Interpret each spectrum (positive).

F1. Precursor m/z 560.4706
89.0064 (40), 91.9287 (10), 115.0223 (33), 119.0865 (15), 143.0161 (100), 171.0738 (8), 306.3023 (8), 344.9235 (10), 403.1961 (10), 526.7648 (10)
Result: Best ion formula, uncertain: C32H66NO4S+. A better scan would help confirm this. RT = 337 s.
Structure candidates for C32H62O4S [M+NH4]+, most likely first: tridecyl 3-(3-oxo-3-tridecoxypropyl)sulfanylpropanoate, CCCCCCCCCCCCCOC(=O)CCSCCC(=O)OCCCCCCCCCCCCC (0.29) | something else (0.71)
Peak formulas, by exact mass: m/z 89.0064 C3H5OS+ | m/z 119.0865 C9H11+ | m/z 143.0161 C6H7O2S+

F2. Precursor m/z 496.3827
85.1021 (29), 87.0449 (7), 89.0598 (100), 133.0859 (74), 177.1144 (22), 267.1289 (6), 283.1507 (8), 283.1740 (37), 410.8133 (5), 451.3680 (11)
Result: Best ion formula, uncertain: C25H54NO8+. A better scan would help confirm this. RT = 339 s.
Peak formulas, by exact mass: m/z 85.1021 C6H13+ | m/z 87.0449 C4H7O2+ | m/z 89.0598 C4H9O2+ | m/z 133.0859 C6H13O3+ | m/z 177.1144 C11H15NO+• | m/z 283.1740 C12H27O7+

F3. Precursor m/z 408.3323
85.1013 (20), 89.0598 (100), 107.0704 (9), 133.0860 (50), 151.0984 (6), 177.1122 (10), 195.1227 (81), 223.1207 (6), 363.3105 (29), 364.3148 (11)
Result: Tentatively 2-[2-[2-(2-dodecoxyethoxy)ethoxy]ethoxy]ethyl formate, CCCCCCCCCCCCOCCOCCOCCOCCOC=O or a related isomer (C21H42O6, [M+NH4]+). Class: Carboxylic acids and derivatives. RT = 340 s.
Structure candidates for C21H42O6 [M+NH4]+, most likely first: 2-[2-[2-(2-dodecoxyethoxy)ethoxy]ethoxy]ethyl formate, CCCCCCCCCCCCOCCOCCOCCOCCOC=O (0.55) | something else (0.45)
Peak formulas, by exact mass: m/z 85.1013 C6H13+ | m/z 107.0704 C4H11O3+ | m/z 195.1227 C8H19O5+ | m/z 363.3105 C20H43O5+

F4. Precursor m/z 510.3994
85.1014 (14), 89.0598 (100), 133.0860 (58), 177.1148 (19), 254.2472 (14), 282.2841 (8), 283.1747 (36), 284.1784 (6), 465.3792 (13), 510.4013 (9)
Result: C26H56NO8+; most likely C26H52O8 as [M+NH4]+. No structure assigned. RT = 343 s.
Peak formulas, by exact mass: m/z 85.1014 C6H13+ | m/z 89.0598 C4H9O2+ | m/z 133.0860 C6H13O3+ | m/z 177.1148 C11H15NO+• | m/z 254.2472 C16H32NO+ | m/z 283.1747 C12H27O7+ | m/z 465.3792 C25H53O7+ | m/z 510.4013 precursor

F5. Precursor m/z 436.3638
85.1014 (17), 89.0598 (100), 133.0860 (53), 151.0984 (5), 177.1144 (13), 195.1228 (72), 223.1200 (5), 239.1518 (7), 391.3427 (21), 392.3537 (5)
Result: C23H50NO6+; most likely C23H46O6 as [M+NH4]+. No structure assigned. Class: Carboxylic acids and derivatives. RT = 350 s.
Structure candidates for C23H46O6 [M+NH4]+, most likely first: CCCCCCCCCCCCCCOCCOCCOCCOCCOC=O (in silico) (0.14) | something else (0.86)
Peak formulas, by exact mass: m/z 85.1014 C6H13+ | m/z 195.1228 C8H19O5+ | m/z 391.3427 C22H47O5+

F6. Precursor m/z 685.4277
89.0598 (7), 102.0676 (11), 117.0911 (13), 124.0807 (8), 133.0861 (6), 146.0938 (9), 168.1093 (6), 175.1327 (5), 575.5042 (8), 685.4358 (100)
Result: Formula: undetermined. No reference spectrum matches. RT = 352 s

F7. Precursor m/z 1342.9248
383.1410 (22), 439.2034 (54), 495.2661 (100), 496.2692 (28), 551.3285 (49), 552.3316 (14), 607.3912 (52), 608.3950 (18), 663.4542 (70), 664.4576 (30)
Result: Best ion formula, uncertain: C84H130NO8P2+. Another ion of the same compound would help confirm this. Much of the strong signal is not assigned to this ion. RT = 352 s

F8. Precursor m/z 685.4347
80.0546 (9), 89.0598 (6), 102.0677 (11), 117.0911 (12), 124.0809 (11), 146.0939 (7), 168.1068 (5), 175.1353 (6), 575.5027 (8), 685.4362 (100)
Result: Ion formula C42H63NaO4P+; adduct and structure open. Another ion of the same compound would help confirm this. RT = 358 s

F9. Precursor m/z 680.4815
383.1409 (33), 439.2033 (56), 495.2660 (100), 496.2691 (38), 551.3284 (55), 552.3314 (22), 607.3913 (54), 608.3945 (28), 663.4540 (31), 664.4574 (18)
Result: Likely Tris(2,4-di-tert-butylphenyl)phosphate, CC(C)(C)c1ccc(OP(=O)(Oc2ccc(C(C)(C)C)cc2C(C)(C)C)Oc2ccc(C(C)(C)C)cc2C(C)(C)C)c(C(C)(C)C)c1 (C42H63O4P, [M+NH4]+). Class: Organic phosphoric acids and derivatives. RT = 360 s.
Structure candidates for C42H63O4P [M+NH4]+, most likely first: Tris(2,4-di-tert-butylphenyl)phosphate, CC(C)(C)c1ccc(OP(=O)(Oc2ccc(C(C)(C)C)cc2C(C)(C)C)Oc2ccc(C(C)(C)C)cc2C(C)(C)C)c(C(C)(C)C)c1 (0.84) | something else (0.16)
Peak formulas, by exact mass: m/z 383.1409 C22H24O4P+ | m/z 439.2033 C26H32O4P+ | m/z 495.2660 C30H40O4P+ | m/z 551.3284 C34H48O4P+ | m/z 607.3913 C38H56O4P+ | m/z 663.4540 C42H64O4P+

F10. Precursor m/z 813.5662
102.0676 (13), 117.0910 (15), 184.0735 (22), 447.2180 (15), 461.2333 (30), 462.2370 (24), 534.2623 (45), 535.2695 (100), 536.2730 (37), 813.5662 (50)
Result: Formula: undetermined. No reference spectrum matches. RT = 370 s

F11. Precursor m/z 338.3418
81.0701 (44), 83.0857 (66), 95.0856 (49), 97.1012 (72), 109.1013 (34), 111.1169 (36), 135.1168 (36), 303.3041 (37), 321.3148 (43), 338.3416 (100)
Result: C22H44NO+; most likely C22H43NO as [M+H]+. No structure assigned. Class: Fatty Acyls. RT = 372 s.
Peak formulas, by exact mass: m/z 81.0701 C6H9+ | m/z 83.0857 C6H11+ | m/z 95.0856 C7H11+ | m/z 97.1012 C7H13+ | m/z 109.1013 C8H13+ | m/z 111.1169 C8H15+ | m/z 135.1168 C10H15+ | m/z 303.3041 C22H39+ | m/z 321.3148 C22H41O+ | m/z 338.3416 precursor

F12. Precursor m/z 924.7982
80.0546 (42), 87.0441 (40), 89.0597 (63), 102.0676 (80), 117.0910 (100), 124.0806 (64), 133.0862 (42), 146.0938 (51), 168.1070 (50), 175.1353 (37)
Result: Best ion formula, uncertain: C59H106NO6+. RT = 388 s.
Peak formulas, by exact mass: m/z 87.0441 C4H7O2+ | m/z 117.0910 C6H13O2+ | m/z 175.1353 C12H17N+•

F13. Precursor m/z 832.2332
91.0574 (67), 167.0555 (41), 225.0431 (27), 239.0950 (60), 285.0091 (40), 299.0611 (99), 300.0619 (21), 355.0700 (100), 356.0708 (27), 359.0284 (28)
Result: Likely siloxane background ion. RT = 391 s

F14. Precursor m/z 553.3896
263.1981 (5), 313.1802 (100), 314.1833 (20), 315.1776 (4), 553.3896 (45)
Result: C30H58NaO5S+; most likely C30H58O5S as [M+Na]+. No structure assigned. RT = 396 s.
Structure candidates for C30H58O5S [M+Na]+, most likely first: Didodecyl 3,3'-sulphinylbispropionate, CCCCCCCCCCCCOC(=O)CC[S+]([O-])CCC(=O)OCCCCCCCCCCCC (0.37) | something else (0.63)
Peak formulas, by exact mass: m/z 263.1981 C15H28NaO2+ | m/z 313.1802 C15H30NaO3S+ | m/z 553.3896 precursor

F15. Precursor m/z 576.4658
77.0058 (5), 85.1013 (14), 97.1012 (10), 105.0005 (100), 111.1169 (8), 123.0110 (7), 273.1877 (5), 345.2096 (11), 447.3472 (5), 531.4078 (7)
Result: C32H66NO5S+; most likely C32H62O5S as [M+NH4]+. No structure assigned. Class: Carboxylic acids and derivatives. RT = 397 s.
Structure candidates for C32H62O5S [M+NH4]+, most likely first: CCCCCCCCCCCCCCOC(=O)CCS(=O)CCC(=O)OCCCCCCCCCCCC (in silico) (0.19) | something else (0.81)
Peak formulas, by exact mass: m/z 77.0058 C2H5OS+ | m/z 85.1013 C6H13+ | m/z 97.1012 C7H13+ | m/z 105.0005 C3H5O2S+ | m/z 111.1169 C8H15+ | m/z 123.0110 C3H7O3S+ | m/z 273.1877 C15H29O2S+ | m/z 531.4078 C30H59O5S+

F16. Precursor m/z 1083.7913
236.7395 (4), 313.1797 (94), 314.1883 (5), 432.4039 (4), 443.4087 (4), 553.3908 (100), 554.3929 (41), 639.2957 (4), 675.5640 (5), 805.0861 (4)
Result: Best ion formula, uncertain: C60H116NaO10S2+. Another ion of the same compound would help confirm this. Much of the strong signal is not assigned to this ion. RT = 397 s

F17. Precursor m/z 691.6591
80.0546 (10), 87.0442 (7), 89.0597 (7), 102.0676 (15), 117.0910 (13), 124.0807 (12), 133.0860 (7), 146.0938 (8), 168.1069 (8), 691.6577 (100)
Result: Formula: undetermined. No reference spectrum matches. RT = 397 s

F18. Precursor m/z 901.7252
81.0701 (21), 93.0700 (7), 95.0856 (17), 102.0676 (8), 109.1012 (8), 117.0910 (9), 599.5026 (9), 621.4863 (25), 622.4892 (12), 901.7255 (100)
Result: Best ion formula, uncertain: C57H98NaO6+. RT = 399 s.
Peak formulas, by exact mass: m/z 81.0701 C6H9+ | m/z 93.0700 C7H9+ | m/z 95.0856 C7H11+ | m/z 109.1012 C8H13+ | m/z 117.0910 C6H13O2+ | m/z 901.7255 precursor

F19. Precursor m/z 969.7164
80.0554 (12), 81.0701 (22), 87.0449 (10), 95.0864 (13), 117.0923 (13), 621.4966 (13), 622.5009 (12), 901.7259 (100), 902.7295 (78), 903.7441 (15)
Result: Formula: undetermined. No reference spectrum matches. RT = 400 s

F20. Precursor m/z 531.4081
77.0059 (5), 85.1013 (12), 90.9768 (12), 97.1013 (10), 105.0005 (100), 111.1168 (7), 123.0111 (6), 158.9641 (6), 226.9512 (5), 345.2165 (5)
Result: [M+H]+ of C30H58O5S; probably CCCCCCCCCCCCOC(=O)CCSCCC(=O)OCCCCCCC(O)CCCCC or a near isomer. Class: Carboxylic acids and derivatives. RT = 402 s.
Structure candidates for C30H58O5S [M+H]+, most likely first: Didodecyl 3,3'-sulphinylbispropionate, CCCCCCCCCCCCOC(=O)CC[S+]([O-])CCC(=O)OCCCCCCCCCCCC (0.20) | CCCCCCCCCCCCOC(=O)CCSCC(O)C(=O)OCCCCCCCCCCCC (0.07) | CCCCCCCCCCCCOC(=O)CCSCCC(=O)OCCCCCCCCCCCCO (in silico) (0.06) | CCCCCCCCCCCCOC(=O)CCSCCC(=O)OCCCCCCC(O)CCCCC (0.05) | something else (0.62)
Peak formulas, by exact mass: m/z 77.0059 C2H5OS+ | m/z 85.1013 C6H13+ | m/z 97.1013 C7H13+ | m/z 105.0005 C3H5O2S+ | m/z 111.1168 C8H15+ | m/z 123.0111 C3H7O3S+

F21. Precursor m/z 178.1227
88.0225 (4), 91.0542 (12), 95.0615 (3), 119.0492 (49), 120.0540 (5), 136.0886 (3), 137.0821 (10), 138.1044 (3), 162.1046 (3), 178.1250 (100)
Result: Mass differences fit C3H9N to 119.0492. Formula candidates: C11H16NO+ 0.62. If right, neutral C11H15NO, [M+H]+. Under C11H16NO+: fragments: 119.0492 C8H7O+, 91.0542 C7H7+. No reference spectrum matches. RT = 404 s

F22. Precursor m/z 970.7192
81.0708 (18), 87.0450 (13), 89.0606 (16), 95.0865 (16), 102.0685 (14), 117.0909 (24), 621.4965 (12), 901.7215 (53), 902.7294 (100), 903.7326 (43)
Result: Formula: undetermined. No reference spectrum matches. RT = 412 s

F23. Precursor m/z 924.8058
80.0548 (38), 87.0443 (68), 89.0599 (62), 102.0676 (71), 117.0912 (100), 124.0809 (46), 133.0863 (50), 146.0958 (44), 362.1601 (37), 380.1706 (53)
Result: Best ion formula, uncertain: C59H106NO6+. RT = 413 s.
Peak formulas, by exact mass: m/z 87.0443 C4H7O2+ | m/z 117.0912 C6H13O2+ | m/z 362.1601 C19H24NO6+

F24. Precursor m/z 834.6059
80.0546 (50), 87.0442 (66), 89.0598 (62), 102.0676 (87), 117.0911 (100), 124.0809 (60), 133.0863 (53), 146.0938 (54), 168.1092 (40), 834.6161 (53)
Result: Formula: undetermined. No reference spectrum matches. RT = 419 s

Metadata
Sample origin: Zea mays
Acquired on: Q-Exactive
Study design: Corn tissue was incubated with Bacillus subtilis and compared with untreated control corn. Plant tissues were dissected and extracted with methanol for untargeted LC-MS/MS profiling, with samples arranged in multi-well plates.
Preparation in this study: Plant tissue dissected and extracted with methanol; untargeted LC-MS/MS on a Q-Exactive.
Extract: methanol
Material: corn plant tissue
Treatment: untreated control
Data set: Corn-Bacillus Interaction V
